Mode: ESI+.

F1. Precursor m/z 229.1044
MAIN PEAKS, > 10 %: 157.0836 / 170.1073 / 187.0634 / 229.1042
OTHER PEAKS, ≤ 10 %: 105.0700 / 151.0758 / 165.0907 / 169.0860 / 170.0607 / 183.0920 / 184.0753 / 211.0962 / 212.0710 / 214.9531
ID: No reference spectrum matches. Formula: undetermined. Small ions: 105.0700 C8H9+. Observed at 223 s.

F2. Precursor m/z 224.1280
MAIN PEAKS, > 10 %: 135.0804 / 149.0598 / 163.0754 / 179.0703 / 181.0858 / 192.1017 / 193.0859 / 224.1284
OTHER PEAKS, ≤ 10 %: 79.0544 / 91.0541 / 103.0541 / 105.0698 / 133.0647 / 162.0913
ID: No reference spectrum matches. Formula: undetermined. Small ions: 135.0804 C9H11O+. Observed at 225 s.

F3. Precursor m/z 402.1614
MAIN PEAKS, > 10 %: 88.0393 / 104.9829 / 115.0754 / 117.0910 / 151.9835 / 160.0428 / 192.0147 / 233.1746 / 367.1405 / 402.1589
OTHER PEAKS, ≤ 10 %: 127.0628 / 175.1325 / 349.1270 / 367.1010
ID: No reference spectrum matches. Formula: undetermined. Small ions: 117.0910 C6H13O2+, 115.0754 C6H11O2+, 88.0393 C3H6NO2+. Observed at 227 s.

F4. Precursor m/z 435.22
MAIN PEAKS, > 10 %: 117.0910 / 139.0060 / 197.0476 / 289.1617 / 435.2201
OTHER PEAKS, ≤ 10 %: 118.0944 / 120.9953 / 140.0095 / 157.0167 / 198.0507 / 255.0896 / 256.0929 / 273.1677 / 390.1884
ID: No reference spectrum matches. Formula: undetermined. Small ions: 117.0910 C6H13O2+. Observed at 241 s.

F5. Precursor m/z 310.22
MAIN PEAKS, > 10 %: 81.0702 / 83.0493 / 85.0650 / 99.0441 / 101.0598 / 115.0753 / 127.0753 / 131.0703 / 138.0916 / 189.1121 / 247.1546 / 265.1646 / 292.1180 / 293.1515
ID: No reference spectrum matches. Formula: undetermined. Small ions: 138.0916 C8H12NO+, 101.0598 C5H9O2+, 99.0441 C5H7O2+, 85.0650 C5H9O+, 83.0493 C5H7O+, 81.0702 C6H9+. Observed at 249 s.

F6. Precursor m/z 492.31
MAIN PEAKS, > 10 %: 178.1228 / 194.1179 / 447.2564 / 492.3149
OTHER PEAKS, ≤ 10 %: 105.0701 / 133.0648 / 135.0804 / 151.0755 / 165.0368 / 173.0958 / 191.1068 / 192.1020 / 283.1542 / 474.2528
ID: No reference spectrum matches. Formula: undetermined. Small ions: 135.0804 C9H11O+, 105.0701 C8H9+. Observed at 251 s.

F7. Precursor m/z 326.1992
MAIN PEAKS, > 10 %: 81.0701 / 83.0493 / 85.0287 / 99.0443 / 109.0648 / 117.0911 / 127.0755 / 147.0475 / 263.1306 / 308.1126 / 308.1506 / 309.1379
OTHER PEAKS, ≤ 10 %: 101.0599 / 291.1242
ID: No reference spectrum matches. Formula: undetermined. Small ions: 117.0911 C6H13O2+, 109.0648 C7H9O+, 101.0599 C5H9O2+, 99.0443 C5H7O2+, 85.0287 C4H5O2+, 83.0493 C5H7O+, 81.0701 C6H9+. Observed at 255 s.

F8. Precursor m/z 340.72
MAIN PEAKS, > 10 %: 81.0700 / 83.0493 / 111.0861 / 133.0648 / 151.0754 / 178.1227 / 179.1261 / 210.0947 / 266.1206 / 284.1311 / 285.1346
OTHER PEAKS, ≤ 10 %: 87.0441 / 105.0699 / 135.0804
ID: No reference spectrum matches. Formula: undetermined. Small ions: 105.0699 C8H9+, 87.0441 C4H7O2+, 83.0493 C5H7O+, 81.0700 C6H9+. Observed at 256 s.

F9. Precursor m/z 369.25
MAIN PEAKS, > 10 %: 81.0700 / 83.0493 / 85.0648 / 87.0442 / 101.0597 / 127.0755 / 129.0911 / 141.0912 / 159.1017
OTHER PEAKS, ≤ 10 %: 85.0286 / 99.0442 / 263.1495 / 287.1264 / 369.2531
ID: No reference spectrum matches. Formula: undetermined. Small ions: 159.1017 C8H15O3+, 141.0912 C8H13O2+, 129.0911 C7H13O2+, 127.0755 C7H11O2+, 101.0597 C5H9O2+, 99.0442 C5H7O2+, 87.0442 C4H7O2+, 85.0648 C5H9O+, 85.0286 C4H5O2+, 83.0493 C5H7O+, 81.0700 C6H9+. Observed at 259 s.

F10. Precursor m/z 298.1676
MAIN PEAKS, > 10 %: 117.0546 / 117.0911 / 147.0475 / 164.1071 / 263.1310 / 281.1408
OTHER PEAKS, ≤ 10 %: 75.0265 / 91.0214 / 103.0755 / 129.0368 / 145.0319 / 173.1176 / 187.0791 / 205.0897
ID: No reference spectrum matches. Formula: undetermined. Small ions: 164.1071 C10H14NO+, 117.0911 C6H13O2+, 103.0755 C5H11O2+. Observed at 260 s.

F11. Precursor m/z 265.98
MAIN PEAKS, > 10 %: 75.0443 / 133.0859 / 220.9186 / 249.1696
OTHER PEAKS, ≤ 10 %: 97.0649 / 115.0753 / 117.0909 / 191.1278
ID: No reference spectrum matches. Formula: undetermined. Observed at 262 s.

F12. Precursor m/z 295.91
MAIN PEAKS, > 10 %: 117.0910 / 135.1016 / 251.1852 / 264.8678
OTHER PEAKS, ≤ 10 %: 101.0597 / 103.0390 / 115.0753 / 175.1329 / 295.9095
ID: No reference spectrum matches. Formula: undetermined. Observed at 270 s.

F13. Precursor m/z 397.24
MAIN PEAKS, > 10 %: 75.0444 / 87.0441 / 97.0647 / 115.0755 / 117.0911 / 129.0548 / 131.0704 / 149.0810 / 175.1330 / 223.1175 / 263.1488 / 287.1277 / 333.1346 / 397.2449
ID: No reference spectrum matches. Formula: undetermined. Small ions: 131.0704 C6H11O3+, 129.0548 C6H9O3+, 117.0911 C6H13O2+, 115.0755 C6H11O2+, 97.0647 C6H9O+, 87.0441 C4H7O2+, 75.0444 C3H7O2+. Observed at 273 s.

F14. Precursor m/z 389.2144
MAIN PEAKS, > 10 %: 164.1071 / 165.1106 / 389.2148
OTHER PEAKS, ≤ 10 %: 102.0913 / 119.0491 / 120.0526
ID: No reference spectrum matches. Formula: undetermined. Small ions: 164.1071 C10H14NO+, 102.0913 C5H12NO+. Observed at 275 s.

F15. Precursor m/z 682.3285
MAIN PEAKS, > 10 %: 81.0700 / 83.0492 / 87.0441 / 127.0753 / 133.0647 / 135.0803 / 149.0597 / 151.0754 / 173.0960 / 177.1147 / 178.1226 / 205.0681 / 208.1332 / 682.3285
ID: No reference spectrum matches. Formula: undetermined. Small ions: 87.0441 C4H7O2+, 83.0492 C5H7O+, 81.0700 C6H9+. Observed at 295 s.

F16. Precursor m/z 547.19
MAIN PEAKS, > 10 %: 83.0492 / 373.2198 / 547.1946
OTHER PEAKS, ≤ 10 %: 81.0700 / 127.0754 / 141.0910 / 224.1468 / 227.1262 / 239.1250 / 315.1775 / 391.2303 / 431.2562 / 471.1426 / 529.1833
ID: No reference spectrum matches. Formula: undetermined. Small ions: 141.0910 C8H13O2+, 127.0754 C7H11O2+, 83.0492 C5H7O+, 81.0700 C6H9+. Observed at 298 s.

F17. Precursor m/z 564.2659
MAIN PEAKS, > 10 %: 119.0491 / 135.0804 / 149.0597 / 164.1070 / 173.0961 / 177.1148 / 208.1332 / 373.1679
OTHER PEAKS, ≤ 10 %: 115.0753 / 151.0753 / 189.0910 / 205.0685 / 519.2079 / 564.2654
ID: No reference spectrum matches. Formula: undetermined. Small ions: 164.1070 C10H14NO+, 135.0804 C9H11O+, 115.0753 C6H11O2+. Observed at 304 s.

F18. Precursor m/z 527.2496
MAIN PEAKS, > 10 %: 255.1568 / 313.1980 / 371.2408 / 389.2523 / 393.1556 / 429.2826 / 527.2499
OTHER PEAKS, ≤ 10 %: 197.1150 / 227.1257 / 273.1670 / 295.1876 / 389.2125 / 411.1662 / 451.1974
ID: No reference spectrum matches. Formula: undetermined. Observed at 326 s.

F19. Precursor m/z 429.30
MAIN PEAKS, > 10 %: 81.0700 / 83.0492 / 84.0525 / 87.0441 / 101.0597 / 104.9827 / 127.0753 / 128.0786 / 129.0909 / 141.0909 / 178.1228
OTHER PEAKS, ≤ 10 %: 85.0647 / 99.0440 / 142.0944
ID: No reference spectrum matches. Formula: undetermined. Small ions: 129.0909 C7H13O2+, 127.0753 C7H11O2+, 101.0597 C5H9O2+, 87.0441 C4H7O2+, 85.0647 C5H9O+, 83.0492 C5H7O+, 81.0700 C6H9+. Observed at 332 s.

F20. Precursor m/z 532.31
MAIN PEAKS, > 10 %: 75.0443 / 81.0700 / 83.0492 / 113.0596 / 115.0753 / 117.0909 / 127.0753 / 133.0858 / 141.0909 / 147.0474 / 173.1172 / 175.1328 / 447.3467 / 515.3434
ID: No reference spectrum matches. Formula: undetermined. Small ions: 115.0753 C6H11O2+, 83.0492 C5H7O+, 81.0700 C6H9+, 75.0443 C3H7O2+. Observed at 353 s.

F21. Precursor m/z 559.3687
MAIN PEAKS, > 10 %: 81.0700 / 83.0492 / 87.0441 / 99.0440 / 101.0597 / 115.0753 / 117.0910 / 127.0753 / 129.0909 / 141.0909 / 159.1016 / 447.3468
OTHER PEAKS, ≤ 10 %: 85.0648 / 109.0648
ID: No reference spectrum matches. Formula: undetermined. Small ions: 159.1016 C8H15O3+, 141.0909 C8H13O2+, 129.0909 C7H13O2+, 127.0753 C7H11O2+, 117.0910 C6H13O2+, 115.0753 C6H11O2+, 109.0648 C7H9O+, 101.0597 C5H9O2+, 99.0440 C5H7O2+, 87.0441 C4H7O2+, 85.0648 C5H9O+, 83.0492 C5H7O+, 81.0700 C6H9+. Observed at 365 s.

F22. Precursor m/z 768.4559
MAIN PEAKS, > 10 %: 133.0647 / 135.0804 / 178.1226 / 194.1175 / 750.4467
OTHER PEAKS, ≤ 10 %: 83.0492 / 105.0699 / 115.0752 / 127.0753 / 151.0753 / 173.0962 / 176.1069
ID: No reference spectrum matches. Formula: undetermined. Small ions: 127.0753 C7H11O2+, 83.0492 C5H7O+. Observed at 370 s.

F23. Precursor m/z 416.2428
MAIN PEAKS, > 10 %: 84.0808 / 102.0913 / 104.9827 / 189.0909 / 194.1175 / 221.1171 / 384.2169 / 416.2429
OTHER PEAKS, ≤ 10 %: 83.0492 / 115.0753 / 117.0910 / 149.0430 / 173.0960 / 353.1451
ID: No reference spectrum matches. Formula: undetermined. Small ions: 117.0910 C6H13O2+, 115.0753 C6H11O2+, 84.0808 C5H10N+, 83.0492 C5H7O+. Observed at 374 s.

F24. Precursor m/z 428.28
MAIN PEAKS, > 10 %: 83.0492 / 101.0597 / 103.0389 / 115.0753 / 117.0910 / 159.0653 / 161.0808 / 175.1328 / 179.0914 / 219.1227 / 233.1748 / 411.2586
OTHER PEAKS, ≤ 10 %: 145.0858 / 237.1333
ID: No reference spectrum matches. Formula: undetermined. Small ions: 117.0910 C6H13O2+, 115.0753 C6H11O2+, 103.0389 C4H7O3+, 101.0597 C5H9O2+, 83.0492 C5H7O+. Observed at 381 s.

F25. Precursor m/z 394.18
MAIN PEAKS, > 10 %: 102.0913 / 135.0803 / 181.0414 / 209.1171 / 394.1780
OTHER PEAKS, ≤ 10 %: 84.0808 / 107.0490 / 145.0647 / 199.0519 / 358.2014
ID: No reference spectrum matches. Formula: undetermined. Small ions: 84.0808 C5H10N+. Observed at 404 s.

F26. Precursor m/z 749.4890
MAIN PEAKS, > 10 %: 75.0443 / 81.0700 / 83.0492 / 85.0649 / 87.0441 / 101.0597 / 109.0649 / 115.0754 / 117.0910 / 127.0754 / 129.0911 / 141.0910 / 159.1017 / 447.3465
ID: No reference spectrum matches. Formula: undetermined. Small ions: 159.1017 C8H15O3+, 141.0910 C8H13O2+, 129.0911 C7H13O2+, 127.0754 C7H11O2+, 117.0910 C6H13O2+, 115.0754 C6H11O2+, 109.0649 C7H9O+, 101.0597 C5H9O2+, 87.0441 C4H7O2+, 85.0649 C5H9O+, 83.0492 C5H7O+, 81.0700 C6H9+, 75.0443 C3H7O2+. Observed at 405 s.

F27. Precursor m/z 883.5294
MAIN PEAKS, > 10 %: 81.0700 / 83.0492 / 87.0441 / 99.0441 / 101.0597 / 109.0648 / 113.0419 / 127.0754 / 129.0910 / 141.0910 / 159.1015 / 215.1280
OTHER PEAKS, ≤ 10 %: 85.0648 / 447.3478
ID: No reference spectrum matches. Formula: undetermined. Small ions: 159.1015 C8H15O3+, 141.0910 C8H13O2+, 129.0910 C7H13O2+, 127.0754 C7H11O2+, 109.0648 C7H9O+, 101.0597 C5H9O2+, 99.0441 C5H7O2+, 87.0441 C4H7O2+, 85.0648 C5H9O+, 83.0492 C5H7O+, 81.0700 C6H9+. Observed at 405 s.

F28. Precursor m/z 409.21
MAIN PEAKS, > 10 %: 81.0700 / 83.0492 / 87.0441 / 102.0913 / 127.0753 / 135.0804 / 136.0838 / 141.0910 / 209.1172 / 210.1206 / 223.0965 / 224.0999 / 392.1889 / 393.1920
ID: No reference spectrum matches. Formula: undetermined. Small ions: 141.0910 C8H13O2+, 135.0804 C9H11O+, 127.0753 C7H11O2+, 102.0913 C5H12NO+, 87.0441 C4H7O2+, 83.0492 C5H7O+, 81.0700 C6H9+. Observed at 411 s.

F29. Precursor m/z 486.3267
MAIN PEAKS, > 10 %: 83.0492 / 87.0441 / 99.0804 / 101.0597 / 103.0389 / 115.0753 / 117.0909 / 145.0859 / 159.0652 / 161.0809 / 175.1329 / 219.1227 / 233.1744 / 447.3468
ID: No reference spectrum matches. Formula: undetermined. Small ions: 145.0859 C7H13O3+, 115.0753 C6H11O2+, 103.0389 C4H7O3+, 101.0597 C5H9O2+, 99.0804 C6H11O+, 87.0441 C4H7O2+, 83.0492 C5H7O+. Observed at 428 s.

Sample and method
Source given for the study: environmental samples
Instrument: Q Exactive
Preparation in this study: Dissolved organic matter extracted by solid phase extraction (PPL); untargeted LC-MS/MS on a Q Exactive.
This injection: material: coral reef dissolved organic matter (PPL extract); extract: solid phase extraction PPL; setting: coral reef incubation experiment
Project: Coral reef DOM - REACTOME Hawaii 2017
MassIVE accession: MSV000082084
